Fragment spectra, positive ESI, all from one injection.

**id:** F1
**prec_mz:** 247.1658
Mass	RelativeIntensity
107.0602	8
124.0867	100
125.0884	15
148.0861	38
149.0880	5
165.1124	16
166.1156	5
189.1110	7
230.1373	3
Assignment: Ion formula probably C12H19N6+. Confidence 0.74. Eluted at 16.2 min.
Assigned peaks: 107.0602: C6H7N2+; 124.0867: C6H10N3+; 148.0861: C8H10N3+ loss of C4H9N3; 165.1124: C8H13N4+ loss of C4H6N2

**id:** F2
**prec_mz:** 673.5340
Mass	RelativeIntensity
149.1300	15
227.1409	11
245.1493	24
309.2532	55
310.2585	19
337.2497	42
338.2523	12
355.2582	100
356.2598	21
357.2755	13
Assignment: Ion formula probably C42H73O6+. This scan alone may not settle the call. Much of the strong signal is not assigned to this ion. Eluted at 13.8 min.

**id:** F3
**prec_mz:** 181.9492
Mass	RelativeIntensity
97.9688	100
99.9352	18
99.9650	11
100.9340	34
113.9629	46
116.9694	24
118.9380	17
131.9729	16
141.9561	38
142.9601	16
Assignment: Likely inorganic or metal-containing ion. This scan alone may not settle the call. Confidence 0.64. Eluted at 16.9 min.

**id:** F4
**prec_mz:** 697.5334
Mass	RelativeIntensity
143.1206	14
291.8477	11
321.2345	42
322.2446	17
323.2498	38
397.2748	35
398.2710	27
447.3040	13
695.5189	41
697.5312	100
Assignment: Ion formula probably C42H74NaO6+. This ion alone may not settle the call. Eluted at 14.0 min.

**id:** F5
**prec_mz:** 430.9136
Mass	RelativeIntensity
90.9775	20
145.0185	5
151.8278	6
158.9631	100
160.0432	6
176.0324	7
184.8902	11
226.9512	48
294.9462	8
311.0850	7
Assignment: Likely inorganic or metal-containing ion. This scan alone may not settle the call. Confidence 0.74. Eluted at 16.2 min.

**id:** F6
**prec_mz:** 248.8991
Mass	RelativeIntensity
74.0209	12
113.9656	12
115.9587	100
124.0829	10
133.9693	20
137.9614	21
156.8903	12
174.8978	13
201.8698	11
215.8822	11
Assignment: Likely inorganic or metal-containing ion. This scan alone may not settle the call. Confidence 0.78. Eluted at 16.6 min.

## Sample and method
The study covers: Homo sapiens, Rattus norvegicus
Instrument: maXis
Preparation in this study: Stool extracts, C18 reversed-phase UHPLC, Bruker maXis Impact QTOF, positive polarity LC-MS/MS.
Material: stool
Method: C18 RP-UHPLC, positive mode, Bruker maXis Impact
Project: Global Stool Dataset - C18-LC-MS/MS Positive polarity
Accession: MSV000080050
